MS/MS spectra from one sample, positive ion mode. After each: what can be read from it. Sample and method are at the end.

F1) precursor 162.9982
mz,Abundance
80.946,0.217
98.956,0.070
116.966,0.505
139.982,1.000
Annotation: Reads as inorganic or metal-containing ion. RT = 9 s

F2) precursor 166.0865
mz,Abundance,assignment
73.065,0.011,
103.055,0.014,C8H7+ loss of CH5NO2
108.045,0.054,C6H6NO+ loss of C3H6O
117.982,0.013,
120.081,0.314,C8H10N+ phenylalanine immonium
122.060,0.041,C7H8NO+ loss of C2H4O
123.068,0.067,C7H9NO+•
126.055,0.023,C6H8NO2+ loss of C3H4
131.049,0.011,
138.055,0.017,C7H8NO2+ loss of C2H4
147.993,0.012,
148.076,0.143,C9H10NO+ loss of H2O
148.112,0.014,
166.086,1.000,precursor
Annotation: Likely Phenylalanine, NC(Cc1ccccc1)C(=O)O (C9H11NO2, [M+H]+). RT = 17 s.
Structure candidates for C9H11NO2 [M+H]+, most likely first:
- Phenylalanine, NC(Cc1ccccc1)C(=O)O 72%
- something else 28%

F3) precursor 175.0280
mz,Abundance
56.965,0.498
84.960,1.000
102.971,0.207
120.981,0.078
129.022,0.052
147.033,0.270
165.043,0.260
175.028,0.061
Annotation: Likely calcium adduct ion: CaC5H11O4+. RT = 18 s

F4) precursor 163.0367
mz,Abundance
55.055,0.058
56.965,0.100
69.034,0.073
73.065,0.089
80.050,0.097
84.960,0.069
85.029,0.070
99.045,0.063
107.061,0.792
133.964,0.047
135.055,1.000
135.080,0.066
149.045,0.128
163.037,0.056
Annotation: The ion is C7H8NaO3+. This ion alone may not settle the call. Some main peaks are unassigned, so the spectrum may be mixed. RT = 19 s

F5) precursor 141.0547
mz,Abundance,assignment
55.055,0.441,C4H7+ loss of C3H2O3
56.965,0.140,
58.933,0.098,
67.055,0.634,C5H7+ loss of C2H2O3
79.055,0.137,C6H7+ loss of CH2O3
81.034,0.091,C5H5O+ loss of C2H4O2
95.050,0.778,C6H7O+ loss of CH2O2
97.029,0.059,C5H5O2+ loss of C2H4O
97.065,0.252,C6H9O+ loss of CO2
113.060,0.158,C6H9O2+ loss of CO
116.972,0.254,
117.970,0.188,
123.044,1.000,C7H7O2+ loss of H2O
141.055,0.787,precursor
Annotation: Likely formula C7H8O3 ([M+H]+, ion C7H9O3+). RT = 18 s

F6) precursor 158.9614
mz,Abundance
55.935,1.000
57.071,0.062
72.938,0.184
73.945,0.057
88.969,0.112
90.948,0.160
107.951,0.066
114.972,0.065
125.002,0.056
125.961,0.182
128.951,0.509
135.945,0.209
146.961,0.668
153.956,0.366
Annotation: Reads as inorganic or metal-containing ion. RT = 14 s

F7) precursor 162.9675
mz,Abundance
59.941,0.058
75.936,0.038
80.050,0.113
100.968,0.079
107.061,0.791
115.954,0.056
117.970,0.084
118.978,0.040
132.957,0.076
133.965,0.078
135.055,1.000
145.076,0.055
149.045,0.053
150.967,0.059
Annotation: Reads as inorganic or metal-containing ion. A better scan would help confirm this. RT = 16 s

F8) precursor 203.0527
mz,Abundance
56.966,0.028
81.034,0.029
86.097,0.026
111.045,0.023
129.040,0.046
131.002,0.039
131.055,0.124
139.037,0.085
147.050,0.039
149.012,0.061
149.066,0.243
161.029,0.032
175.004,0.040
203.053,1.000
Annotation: Losses from the precursor: CH2O2 + H2O to 139.037. No confident formula. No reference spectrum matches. RT = 17 s

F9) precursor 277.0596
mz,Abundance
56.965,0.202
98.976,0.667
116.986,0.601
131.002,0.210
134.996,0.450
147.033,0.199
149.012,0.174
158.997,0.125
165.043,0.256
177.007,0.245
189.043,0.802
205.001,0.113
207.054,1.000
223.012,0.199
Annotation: Likely calcium adduct ion: CaC9H17O7+. RT = 18 s

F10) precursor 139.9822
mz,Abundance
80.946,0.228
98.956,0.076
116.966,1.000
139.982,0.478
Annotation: Reads as inorganic or metal-containing ion. RT = 3 s

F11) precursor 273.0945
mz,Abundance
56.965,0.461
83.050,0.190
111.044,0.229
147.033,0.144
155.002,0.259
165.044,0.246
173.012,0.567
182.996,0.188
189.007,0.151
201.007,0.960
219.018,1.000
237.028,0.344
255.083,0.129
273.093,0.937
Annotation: Best ion formula, uncertain: C10H18NaO7+. A better scan would help confirm this. Some main peaks are unassigned, so the spectrum may be mixed. RT = 19 s

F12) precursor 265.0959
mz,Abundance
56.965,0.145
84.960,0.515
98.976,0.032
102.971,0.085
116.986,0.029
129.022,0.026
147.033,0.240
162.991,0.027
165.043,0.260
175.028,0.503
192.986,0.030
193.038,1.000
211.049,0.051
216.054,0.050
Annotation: Likely calcium adduct ion: CaC9H21O6+. RT = 19 s

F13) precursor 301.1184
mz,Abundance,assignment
185.071,0.109,C11H9N2O+
211.087,0.298,C13H11N2O+ loss of C3H6O3
213.066,0.045,C12H9N2O2+ loss of C4H8O2
222.079,0.027,
223.087,0.025,
235.087,0.052,C15H11N2O+ loss of CH6O3
239.081,0.267,C14H11N2O2+ loss of C2H6O2
247.087,0.084,C16H11N2O+ loss of 3 H2O
265.097,0.064,C16H13N2O2+ loss of 2 H2O
283.108,1.000,C16H15N2O3+ loss of H2O
301.118,0.045,precursor
Annotation: [M+H]+ of C16H16N2O4; best candidate, uncertain: 3,4,5-trihydroxy-1-(9H-pyrido[3,4-b]indol-1-yl)pentan-1-one, O=C(CC(O)C(O)CO)c1nccc2c1[nH]c1ccccc12. Likely class: Harmala alkaloids. RT = 17 s.
Structure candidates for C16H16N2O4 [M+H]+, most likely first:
- 3,4,5-trihydroxy-1-(9H-pyrido[3,4-b]indol-1-yl)pentan-1-one, O=C(CC(O)C(O)CO)c1nccc2c1[nH]c1ccccc12 64%
- 3,4,5-trihydroxy-2-(9H-pyrido[3,4-b]indol-1-yl)pentanal, O=CC(c1nccc2c1[nH]c1ccccc12)C(O)C(O)CO 3%
- something else 33%

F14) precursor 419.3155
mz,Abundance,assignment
57.071,0.513,C4H9+
68.941,0.038,
71.086,1.000,C5H11+
74.021,0.038,
85.102,0.498,C6H13+
133.986,0.039,
149.023,0.829,C8H5O3+
167.033,0.044,
Annotation: Likely formula C26H42O4 ([M+H]+, ion C26H43O4+). Likely class: Benzene and substituted derivatives. RT = 3 s.
Structure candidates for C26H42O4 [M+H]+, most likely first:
- Diisononyl phthalate, CC(C)CCCCCCOC(=O)c1ccccc1C(=O)OCCCCCCC(C)C 30%
- Bis(3,5,5-trimethylhexyl) phthalate, CC(CCOC(=O)c1ccccc1C(=O)OCCC(C)CC(C)(C)C)CC(C)(C)C 5%
- bis(2,4-dimethylheptyl) benzene-1,2-dicarboxylate, CCCC(C)CC(C)COC(=O)c1ccccc1C(=O)OCC(C)CC(C)CCC 3%
- something else 62%

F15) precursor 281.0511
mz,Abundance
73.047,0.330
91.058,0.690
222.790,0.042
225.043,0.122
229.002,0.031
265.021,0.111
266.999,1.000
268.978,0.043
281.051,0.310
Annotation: Reads as siloxane background ion. RT = 3 s

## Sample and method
The study covers: Botrytis cinerea, Bacillus subtilis
Acquired on: Q Exactive HF
This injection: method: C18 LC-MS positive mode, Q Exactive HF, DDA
Study: Botrytis-Bacillus - Interaction
Tags: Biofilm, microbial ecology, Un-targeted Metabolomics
